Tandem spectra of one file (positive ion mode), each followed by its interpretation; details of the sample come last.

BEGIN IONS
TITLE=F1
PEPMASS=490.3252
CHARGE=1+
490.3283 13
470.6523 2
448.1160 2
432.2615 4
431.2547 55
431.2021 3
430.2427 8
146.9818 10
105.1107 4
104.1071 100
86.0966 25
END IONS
Probably LPC O-15:0, C23H50NO6P, as [M+Na]+. Confidence 0.72. Retention 6.0 min.

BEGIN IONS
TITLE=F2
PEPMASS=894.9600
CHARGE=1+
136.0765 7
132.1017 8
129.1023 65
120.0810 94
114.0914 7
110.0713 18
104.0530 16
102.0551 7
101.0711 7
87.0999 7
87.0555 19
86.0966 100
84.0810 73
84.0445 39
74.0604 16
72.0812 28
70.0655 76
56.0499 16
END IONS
Low-mass fragments fit 129.1023 C6H13N2O+, 120.0810 C8H10N+, 87.0555 C3H7N2O+, 86.0966 C5H12N+, 84.0810 C5H10N+, 84.0445 C4H6NO+, 72.0812 C4H10N+, 70.0655 C4H8N+. No confident formula. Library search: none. Retention 4.4 min.

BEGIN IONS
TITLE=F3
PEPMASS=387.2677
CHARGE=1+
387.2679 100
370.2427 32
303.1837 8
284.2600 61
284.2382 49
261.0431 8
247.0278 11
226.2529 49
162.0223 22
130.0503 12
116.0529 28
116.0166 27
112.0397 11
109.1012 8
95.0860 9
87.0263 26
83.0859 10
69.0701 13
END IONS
Losses from the precursor: NH3 to 370.2427. Likely formula C20H38N2O3S ([M+H]+, ion C20H39N2O3S+). Class: Carboxylic acids and derivatives. Confidence 0.91. Retention 7.1 min.
Chance of each structure for C20H38N2O3S [M+H]+: CCCCCCCCCCCCCCC1NC(C(=O)NCC(=O)O)CS1 (in silico): 19%; none of these: 81%

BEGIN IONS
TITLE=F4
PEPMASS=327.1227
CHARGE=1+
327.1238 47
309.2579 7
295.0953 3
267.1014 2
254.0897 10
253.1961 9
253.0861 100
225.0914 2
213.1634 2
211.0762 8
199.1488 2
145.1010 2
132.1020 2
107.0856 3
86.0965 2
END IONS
Likely formula C19H18O5 ([M+H]+, ion C19H19O5+). Confidence 0.79. Retention 4.5 min.

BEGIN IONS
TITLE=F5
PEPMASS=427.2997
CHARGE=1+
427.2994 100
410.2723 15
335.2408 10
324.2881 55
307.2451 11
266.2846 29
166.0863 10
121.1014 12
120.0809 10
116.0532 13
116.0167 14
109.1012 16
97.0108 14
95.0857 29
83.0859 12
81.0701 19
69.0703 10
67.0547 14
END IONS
Low-mass fragments fit 121.1014 C9H13+, 120.0809 C8H10N+, 109.1012 C8H13+, 95.0857 C7H11+, 83.0859 C6H11+, 81.0701 C6H9+, 69.0703 C5H9+, 67.0547 C5H7+. No confident formula. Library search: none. Retention 7.8 min.

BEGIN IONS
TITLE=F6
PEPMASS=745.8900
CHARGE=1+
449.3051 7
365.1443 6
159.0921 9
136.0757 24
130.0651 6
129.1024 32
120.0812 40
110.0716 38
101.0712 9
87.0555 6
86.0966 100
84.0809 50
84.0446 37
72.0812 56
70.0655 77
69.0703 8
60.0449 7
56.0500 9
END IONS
Low-mass fragments fit 129.1024 C6H13N2O+, 120.0812 C8H10N+, 110.0716 C5H8N3+, 86.0966 C5H12N+, 84.0809 C5H10N+, 84.0446 C4H6NO+, 72.0812 C4H10N+, 70.0655 C4H8N+. No confident formula. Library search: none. Retention 4.8 min.

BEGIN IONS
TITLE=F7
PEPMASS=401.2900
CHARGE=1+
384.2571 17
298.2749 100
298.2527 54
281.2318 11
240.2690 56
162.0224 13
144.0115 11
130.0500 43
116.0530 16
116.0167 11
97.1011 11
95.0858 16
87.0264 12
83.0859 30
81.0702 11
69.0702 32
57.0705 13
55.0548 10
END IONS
Low-mass fragments fit 130.0500 C5H8NO3+, 97.1011 C7H13+, 95.0858 C7H11+, 83.0859 C6H11+, 81.0702 C6H9+, 69.0702 C5H9+, 57.0705 C4H9+, 55.0548 C4H7+. No confident formula. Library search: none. Retention 7.5 min.

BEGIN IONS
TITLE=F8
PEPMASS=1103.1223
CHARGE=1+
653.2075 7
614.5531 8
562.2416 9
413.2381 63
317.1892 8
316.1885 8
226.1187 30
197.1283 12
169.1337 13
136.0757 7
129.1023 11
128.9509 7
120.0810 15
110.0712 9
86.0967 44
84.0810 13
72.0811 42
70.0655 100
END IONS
Low-mass fragments fit 169.1337 C9H17N2O+, 129.1023 C6H13N2O+, 120.0810 C8H10N+, 110.0712 C5H8N3+, 86.0967 C5H12N+, 84.0810 C5H10N+, 72.0811 C4H10N+, 70.0655 C4H8N+. No confident formula. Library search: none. Retention 4.3 min.

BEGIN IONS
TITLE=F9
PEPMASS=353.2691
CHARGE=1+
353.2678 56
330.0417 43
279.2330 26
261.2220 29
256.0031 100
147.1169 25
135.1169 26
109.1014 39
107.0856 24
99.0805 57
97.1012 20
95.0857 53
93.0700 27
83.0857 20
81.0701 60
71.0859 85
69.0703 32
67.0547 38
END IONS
Ion formula C21H37O4+; adduct and structure open. Confidence 1.00. Retention 6.2 min.

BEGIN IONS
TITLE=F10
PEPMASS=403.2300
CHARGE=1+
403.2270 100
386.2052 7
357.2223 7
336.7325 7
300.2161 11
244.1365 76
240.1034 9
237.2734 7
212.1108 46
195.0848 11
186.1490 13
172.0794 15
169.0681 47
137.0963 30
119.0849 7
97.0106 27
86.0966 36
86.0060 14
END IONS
Low-mass fragments fit 137.0963 C9H13O+, 86.0966 C5H12N+. No confident formula. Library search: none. Retention 5.0 min.

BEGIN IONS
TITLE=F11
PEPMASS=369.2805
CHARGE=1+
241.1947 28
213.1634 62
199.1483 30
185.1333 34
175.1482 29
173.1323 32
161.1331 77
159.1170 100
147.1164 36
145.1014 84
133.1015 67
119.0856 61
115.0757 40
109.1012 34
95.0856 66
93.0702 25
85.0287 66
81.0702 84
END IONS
Likely formula C25H40O4 ([M+H-2H2O]+, ion C25H37O2+). Confidence 0.83. Retention 5.2 min.

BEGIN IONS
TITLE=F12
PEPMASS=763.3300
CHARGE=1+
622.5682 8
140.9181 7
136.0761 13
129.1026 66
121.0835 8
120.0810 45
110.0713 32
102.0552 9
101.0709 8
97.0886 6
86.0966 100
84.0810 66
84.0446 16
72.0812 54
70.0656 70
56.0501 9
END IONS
Low-mass fragments fit 129.1026 C6H13N2O+, 120.0810 C8H10N+, 110.0713 C5H8N3+, 86.0966 C5H12N+, 84.0810 C5H10N+, 84.0446 C4H6NO+, 72.0812 C4H10N+, 70.0656 C4H8N+. No confident formula. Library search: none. Retention 4.4 min.

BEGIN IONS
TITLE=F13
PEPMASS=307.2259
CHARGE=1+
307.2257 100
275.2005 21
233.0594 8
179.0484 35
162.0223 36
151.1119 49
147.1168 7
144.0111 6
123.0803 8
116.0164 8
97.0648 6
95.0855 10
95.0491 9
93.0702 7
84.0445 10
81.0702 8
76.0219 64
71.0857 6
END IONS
Losses from the precursor: CH4O to 275.2005. Tentative composition C19H31O3+. A better scan would help confirm this. Retention 4.8 min.

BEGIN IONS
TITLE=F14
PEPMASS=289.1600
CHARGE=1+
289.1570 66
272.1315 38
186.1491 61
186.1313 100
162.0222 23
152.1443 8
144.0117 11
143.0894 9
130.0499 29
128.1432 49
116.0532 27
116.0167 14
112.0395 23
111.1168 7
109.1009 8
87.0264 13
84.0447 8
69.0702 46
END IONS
Low-mass fragments fit 130.0499 C5H8NO3+, 112.0395 C5H6NO2+, 111.1168 C8H15+, 109.1009 C8H13+, 84.0447 C4H6NO+, 69.0702 C5H9+. No confident formula. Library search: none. Retention 4.4 min.

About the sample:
Source: Mus musculus
Acquired on: Q Exactive
Preparation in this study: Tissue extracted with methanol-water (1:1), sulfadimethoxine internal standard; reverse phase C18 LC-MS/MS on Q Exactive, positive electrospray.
Extract: methanol-water (1:1)
Method: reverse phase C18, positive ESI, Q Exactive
Title: ABX 3D Mouse Plates 1-16
